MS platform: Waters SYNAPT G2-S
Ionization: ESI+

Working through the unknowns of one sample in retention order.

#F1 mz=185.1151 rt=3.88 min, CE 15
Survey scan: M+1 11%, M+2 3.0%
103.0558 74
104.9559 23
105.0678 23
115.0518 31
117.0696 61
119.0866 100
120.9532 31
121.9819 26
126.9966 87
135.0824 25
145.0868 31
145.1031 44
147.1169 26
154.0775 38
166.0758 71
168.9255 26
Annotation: No confident match or formula.

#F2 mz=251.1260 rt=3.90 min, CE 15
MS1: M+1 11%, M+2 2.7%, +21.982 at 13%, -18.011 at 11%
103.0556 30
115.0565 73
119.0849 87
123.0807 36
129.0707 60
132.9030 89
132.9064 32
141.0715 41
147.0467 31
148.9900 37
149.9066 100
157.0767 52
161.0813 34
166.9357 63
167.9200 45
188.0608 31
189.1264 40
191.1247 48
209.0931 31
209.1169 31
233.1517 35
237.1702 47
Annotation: Tentative composition C14H19O4+. Another ion of the same compound would help confirm this. Some main peaks are unassigned, so the spectrum may be mixed.

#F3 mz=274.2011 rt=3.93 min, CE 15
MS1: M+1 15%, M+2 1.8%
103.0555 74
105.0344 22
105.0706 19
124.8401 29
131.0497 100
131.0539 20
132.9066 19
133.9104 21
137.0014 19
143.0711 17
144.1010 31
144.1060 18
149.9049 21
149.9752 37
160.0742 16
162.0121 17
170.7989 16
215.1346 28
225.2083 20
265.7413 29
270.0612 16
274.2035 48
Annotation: No confident match or formula.

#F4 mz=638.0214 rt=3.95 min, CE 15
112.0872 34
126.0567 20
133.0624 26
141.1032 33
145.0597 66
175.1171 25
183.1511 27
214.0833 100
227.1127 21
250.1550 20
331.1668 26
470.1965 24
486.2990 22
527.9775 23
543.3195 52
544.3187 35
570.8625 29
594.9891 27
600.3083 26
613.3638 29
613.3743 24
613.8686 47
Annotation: By mass alone: 145.0597 C5H9N2O3+, 141.1032 C7H13N2O+. The spectrum may be mixed.

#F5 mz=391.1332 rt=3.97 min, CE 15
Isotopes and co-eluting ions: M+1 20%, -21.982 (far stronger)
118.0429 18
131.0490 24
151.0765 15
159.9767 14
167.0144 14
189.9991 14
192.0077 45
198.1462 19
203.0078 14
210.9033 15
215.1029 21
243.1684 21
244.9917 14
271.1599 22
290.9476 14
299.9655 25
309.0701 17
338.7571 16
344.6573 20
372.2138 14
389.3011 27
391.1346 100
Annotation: Precursor loses C6H8O6 to 215.1029.

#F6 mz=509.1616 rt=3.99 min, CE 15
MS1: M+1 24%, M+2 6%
277.9807 1
318.1047 2
333.1309 100 C16H22NaO6+
334.1349 21
335.1355 3
509.1562 2
509.1666 2 C22H30NaO12+ (precursor)
Annotation: Tentative composition C22H30NaO12+. Estimated probability 0.85.

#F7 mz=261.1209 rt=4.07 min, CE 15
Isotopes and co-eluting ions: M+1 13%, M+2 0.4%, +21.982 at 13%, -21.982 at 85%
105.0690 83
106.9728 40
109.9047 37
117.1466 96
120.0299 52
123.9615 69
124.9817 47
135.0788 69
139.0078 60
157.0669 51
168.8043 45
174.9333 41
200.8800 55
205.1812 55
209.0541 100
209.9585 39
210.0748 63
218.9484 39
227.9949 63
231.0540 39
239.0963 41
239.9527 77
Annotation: Ion formula C12H18N2NaO3+; adduct and structure open. Another ion of the same compound would help confirm this. Some main peaks are unassigned, so the spectrum may be mixed.

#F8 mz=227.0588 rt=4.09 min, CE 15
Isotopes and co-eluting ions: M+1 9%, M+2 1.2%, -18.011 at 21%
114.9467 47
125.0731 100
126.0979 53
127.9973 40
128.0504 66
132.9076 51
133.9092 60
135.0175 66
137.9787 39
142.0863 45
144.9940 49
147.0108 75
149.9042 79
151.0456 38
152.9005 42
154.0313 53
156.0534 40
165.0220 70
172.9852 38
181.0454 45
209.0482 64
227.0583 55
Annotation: Tentative composition C8H11N4O2S+. A better scan would help confirm this. Some main peaks are unassigned, so the spectrum may be mixed.

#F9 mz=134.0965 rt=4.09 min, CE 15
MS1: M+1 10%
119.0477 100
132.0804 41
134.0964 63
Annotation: Tentative composition C9H12N+. A better scan would help confirm this.

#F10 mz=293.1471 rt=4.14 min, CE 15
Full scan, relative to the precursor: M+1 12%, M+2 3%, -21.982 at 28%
105.0703 67 C8H9+
106.0748 24
115.0539 26 C9H7+
119.0847 18 C9H11+
124.0383 12
128.0625 30
129.0687 16
131.0865 20 C10H11+
142.0785 22
143.0862 17 C11H11+
145.0607 14 C5H9N2O3+
145.0659 20 C10H9O+
145.1005 24 C11H13+
151.0484 40 C5H8N2NaO2+
152.0325 15 C5H7NNaO3+
159.1190 26
169.1002 29
185.0976 12
201.1236 20
232.1410 15
276.1189 24 C13H19NNaO4+
293.1480 100 C13H22N2NaO4+ (precursor)
Annotation: C13H22N2NaO4+; most likely C13H22N2O4 as [M+Na]+. No structure assigned. Another ion of the same compound would help confirm this. Estimated probability 0.73.

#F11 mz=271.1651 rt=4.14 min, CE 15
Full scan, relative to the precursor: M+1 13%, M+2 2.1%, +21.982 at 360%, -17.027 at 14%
105.0333 3
110.9781 5
113.0249 9
115.0538 13 C9H7+
123.0113 4
125.0967 6 C8H13O+
126.9705 4
128.0615 14
129.0700 5 C10H9+
130.0503 100 C5H8NO3+
131.0863 9 C10H11+
142.0794 11
142.1220 3
143.0868 13 C11H11+
144.0544 3
145.1023 7 C11H13+
153.0718 6
170.0729 4
183.0830 4
189.0903 6 C12H13O2+
195.0721 5
231.1480 3
Annotation: Tentative composition C13H23N2O4+. Class: Carboxylic acids and derivatives. Estimated probability 0.63.

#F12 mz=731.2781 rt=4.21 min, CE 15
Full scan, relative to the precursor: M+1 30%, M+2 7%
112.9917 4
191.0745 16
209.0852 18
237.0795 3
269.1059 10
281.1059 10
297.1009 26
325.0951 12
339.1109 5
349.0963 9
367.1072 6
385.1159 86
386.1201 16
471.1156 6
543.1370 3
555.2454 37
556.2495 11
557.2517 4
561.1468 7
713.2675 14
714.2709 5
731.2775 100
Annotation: Precursor loses H2O to 713.2675, C6H8O6 to 555.2454.

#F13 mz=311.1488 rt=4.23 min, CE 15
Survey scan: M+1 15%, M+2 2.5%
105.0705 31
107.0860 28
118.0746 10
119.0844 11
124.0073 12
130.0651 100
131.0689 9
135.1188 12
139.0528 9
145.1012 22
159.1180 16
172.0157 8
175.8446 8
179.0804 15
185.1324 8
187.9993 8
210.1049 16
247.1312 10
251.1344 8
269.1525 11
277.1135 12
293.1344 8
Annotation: Ion formula C16H23O6+; adduct and structure open. A better scan would help confirm this. Some main peaks are unassigned, so the spectrum may be mixed.

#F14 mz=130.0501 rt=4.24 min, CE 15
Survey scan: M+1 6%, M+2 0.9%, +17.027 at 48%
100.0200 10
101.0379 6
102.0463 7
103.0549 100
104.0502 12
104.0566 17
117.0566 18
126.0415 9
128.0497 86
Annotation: Tentative composition C5H8NO3+. May be an in-source fragment.

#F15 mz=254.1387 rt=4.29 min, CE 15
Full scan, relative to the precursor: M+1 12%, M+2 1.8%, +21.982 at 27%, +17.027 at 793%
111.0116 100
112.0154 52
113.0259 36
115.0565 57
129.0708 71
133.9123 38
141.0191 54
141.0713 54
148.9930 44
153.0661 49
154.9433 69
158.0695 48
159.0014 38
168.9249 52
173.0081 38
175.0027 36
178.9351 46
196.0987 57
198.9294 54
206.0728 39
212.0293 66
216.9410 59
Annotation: Tentative composition C13H20NO4+. Some main peaks are unassigned, so the spectrum may be mixed.

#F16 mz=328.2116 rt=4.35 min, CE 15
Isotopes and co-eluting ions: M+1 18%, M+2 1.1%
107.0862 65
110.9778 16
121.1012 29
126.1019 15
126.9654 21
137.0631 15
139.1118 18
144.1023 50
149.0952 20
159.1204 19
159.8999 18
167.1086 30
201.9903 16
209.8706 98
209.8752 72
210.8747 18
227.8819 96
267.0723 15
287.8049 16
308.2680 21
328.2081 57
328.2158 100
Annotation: By mass alone: 121.1012 C9H13+, 107.0862 C8H11+.

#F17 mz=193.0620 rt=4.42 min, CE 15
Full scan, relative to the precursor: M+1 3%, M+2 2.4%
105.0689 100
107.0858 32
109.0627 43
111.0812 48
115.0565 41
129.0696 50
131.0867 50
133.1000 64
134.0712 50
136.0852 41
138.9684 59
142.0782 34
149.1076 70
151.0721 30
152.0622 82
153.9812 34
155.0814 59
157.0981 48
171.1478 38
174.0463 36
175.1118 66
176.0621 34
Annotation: Likely multiply charged ion. Another ion of the same compound would help confirm this. Estimated probability 0.90.

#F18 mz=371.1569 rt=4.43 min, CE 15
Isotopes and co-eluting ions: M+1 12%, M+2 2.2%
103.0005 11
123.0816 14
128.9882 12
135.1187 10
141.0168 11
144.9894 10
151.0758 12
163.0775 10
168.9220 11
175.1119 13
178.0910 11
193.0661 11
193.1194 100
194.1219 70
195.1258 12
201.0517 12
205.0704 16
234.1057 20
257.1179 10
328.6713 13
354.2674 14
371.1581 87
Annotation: By mass alone: 123.0816 C8H11O+.

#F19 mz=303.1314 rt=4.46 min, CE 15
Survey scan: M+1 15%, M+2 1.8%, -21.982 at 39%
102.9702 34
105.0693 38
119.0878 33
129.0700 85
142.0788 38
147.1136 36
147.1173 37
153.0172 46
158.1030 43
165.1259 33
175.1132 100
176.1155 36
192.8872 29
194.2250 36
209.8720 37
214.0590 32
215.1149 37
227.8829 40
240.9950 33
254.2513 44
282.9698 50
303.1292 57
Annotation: By mass alone: 147.1173 C11H15+, 129.0700 C10H9+.

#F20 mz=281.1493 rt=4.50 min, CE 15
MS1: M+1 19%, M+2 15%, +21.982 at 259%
133.0666 13
134.0967 100 C9H12N+
134.9431 9
135.1004 24
136.0754 9 C8H10NO+
145.1026 9 C11H13+
148.0103 7
148.1141 19
149.1131 8
164.0633 9
166.0747 8
175.1191 12
176.1068 14 C11H14NO+
187.0332 7
197.1291 15 C10H17N2O2+
198.9301 13
204.0370 8
209.1328 11
211.1469 11
221.9834 7
225.2875 9
226.0069 7
Annotation: Tentative composition C14H21N2O4+. Estimated probability 0.62.

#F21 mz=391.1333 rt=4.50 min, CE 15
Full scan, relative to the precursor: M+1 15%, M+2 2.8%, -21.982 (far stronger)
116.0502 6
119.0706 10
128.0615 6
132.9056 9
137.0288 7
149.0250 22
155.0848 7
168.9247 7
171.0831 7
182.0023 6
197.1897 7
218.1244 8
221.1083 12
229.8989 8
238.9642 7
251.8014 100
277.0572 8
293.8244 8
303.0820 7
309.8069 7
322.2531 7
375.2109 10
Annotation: By mass alone: 119.0706 C5H11O3+, 116.0502 C8H6N+.

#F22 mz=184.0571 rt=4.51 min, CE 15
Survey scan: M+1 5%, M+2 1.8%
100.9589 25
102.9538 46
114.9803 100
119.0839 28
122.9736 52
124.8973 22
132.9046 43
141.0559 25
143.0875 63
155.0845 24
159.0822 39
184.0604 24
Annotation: Likely multiply charged ion. Another ion of the same compound would help confirm this. Estimated probability 0.90.
